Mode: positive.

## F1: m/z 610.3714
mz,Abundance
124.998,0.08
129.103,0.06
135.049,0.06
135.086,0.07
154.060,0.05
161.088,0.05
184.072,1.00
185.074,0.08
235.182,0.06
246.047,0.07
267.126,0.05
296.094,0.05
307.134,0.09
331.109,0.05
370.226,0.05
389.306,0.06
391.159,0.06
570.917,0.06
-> Tentatively the lipid PC 21:1;O2 (C29H56NO10P, [M+H]+). Observed at 6.2 min.

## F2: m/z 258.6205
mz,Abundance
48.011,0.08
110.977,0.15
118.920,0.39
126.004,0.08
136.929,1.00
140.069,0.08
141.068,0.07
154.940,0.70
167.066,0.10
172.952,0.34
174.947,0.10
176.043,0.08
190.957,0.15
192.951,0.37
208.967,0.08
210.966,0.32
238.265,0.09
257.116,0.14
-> Reads as inorganic or metal-containing ion. A better scan would help confirm this. Observed at 5.5 min.

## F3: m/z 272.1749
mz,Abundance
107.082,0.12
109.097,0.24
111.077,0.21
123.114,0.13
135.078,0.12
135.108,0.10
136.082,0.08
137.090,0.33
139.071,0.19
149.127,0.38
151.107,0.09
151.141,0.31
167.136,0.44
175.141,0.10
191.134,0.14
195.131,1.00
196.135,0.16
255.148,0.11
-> Mass differences fit NH3 to 255.148. By mass alone: 149.127 C6H17N2O2+. Observed at 4.0 min.

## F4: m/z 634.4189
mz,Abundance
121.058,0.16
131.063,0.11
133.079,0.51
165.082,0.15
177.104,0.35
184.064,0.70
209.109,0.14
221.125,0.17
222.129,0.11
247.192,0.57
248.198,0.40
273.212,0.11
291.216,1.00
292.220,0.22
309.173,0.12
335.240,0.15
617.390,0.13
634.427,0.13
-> Mass differences fit NH3 to 617.390. Observed at 6.8 min.

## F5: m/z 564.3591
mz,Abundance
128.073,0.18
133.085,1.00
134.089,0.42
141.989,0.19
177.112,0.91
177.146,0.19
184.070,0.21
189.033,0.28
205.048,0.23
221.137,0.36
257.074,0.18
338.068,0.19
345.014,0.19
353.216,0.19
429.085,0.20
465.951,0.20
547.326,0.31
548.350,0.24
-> [M+NH4]+ of C24H50O13, probably dodecaethylene glycol, OCCOCCOCCOCCOCCOCCOCCOCCOCCOCCOCCOCCO. Observed at 2.6 min.

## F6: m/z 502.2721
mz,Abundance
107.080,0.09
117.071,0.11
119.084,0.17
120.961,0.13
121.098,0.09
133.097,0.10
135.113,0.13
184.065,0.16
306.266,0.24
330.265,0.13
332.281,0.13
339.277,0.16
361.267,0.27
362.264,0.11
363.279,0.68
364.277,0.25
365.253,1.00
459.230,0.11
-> By mass alone: 117.071 C9H9+, 107.080 C3H11N2O2+. Observed at 6.1 min.

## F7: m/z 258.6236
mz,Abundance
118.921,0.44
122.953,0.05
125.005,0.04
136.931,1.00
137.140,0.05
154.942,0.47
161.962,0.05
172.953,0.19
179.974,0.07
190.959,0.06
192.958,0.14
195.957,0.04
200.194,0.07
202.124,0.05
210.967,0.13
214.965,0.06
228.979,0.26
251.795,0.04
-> Reads as inorganic or metal-containing ion. Observed at 5.4 min.

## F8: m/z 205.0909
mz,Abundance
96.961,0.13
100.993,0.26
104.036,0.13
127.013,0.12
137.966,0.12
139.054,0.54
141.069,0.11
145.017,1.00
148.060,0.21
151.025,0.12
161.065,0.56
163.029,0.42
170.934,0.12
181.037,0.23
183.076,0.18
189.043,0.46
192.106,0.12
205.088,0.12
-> Unassigned. Observed at 2.4 min.

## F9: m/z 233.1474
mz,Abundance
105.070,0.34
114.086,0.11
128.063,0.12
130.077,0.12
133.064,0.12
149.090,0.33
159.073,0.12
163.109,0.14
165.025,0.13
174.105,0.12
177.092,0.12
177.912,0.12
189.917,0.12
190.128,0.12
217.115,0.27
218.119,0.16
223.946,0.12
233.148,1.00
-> No confident match or formula. Observed at 5.1 min.

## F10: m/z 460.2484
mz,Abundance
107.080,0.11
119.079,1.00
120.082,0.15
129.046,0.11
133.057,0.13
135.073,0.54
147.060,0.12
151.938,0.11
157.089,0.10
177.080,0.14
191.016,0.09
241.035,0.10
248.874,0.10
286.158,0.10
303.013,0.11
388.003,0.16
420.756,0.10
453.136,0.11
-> By mass alone: 107.080 C3H11N2O2+. Observed at 5.0 min.

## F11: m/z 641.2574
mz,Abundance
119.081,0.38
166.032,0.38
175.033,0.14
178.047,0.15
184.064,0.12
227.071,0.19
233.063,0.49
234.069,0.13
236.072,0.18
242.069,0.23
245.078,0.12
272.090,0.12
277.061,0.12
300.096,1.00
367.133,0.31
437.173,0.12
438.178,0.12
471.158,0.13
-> Mass differences fit C8H13NO5 to 438.178. Observed at 5.0 min.

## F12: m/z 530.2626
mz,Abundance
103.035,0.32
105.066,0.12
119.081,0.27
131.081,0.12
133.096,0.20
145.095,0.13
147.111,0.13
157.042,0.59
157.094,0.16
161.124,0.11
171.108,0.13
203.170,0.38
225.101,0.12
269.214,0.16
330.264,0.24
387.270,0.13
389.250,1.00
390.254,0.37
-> By mass alone: 133.096 C5H13N2O2+, 119.081 C4H11N2O2+. Observed at 6.0 min.

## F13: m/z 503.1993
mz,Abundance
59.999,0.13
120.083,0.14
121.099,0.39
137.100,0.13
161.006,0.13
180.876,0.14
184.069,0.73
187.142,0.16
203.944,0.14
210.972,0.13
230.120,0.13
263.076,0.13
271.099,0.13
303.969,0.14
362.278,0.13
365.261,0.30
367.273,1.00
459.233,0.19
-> Not annotated. Observed at 6.5 min.

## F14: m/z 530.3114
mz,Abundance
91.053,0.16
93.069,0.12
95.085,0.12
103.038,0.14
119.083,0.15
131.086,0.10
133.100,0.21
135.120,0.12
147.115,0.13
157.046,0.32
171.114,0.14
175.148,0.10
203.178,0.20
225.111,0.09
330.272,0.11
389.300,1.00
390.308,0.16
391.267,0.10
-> By mass alone: 131.086 C10H11+, 103.038 C4H7O3+. Observed at 6.3 min.

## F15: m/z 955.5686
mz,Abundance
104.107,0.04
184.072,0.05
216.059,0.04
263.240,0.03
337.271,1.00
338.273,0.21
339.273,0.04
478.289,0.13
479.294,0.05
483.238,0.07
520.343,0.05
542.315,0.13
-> Tentative composition C46H89N2O14P2+. Class: Glycerophospholipids. Observed at 5.5 min.

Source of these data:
Organism: Homo sapiens
Acquired on: maXis
Sample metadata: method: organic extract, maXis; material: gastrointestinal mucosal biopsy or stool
Title: Human dataset
Repository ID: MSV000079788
